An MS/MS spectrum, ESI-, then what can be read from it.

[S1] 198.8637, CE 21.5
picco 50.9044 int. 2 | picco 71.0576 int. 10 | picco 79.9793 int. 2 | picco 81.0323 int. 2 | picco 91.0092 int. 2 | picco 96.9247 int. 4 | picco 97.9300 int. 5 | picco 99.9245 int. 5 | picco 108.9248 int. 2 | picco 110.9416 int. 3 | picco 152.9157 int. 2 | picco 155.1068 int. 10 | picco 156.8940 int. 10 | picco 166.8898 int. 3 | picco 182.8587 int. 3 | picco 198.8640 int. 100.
Likely inorganic or metal-containing ion. (p = 0.80) The spectrum may be mixed. Retention 10.7 min.

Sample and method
Source: Solanum lycopersicum
MS platform: Thermo Q Exactive Plus Orbitrap
Preparation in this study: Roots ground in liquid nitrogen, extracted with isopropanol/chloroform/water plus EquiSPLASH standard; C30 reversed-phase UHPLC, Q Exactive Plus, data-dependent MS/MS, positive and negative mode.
Strain: Moneymaker
Extract: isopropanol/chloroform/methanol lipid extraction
Method: C30 reversed phase, negative mode
Material: roots
Treatment: hypoxia (48 h waterlogging)
Study: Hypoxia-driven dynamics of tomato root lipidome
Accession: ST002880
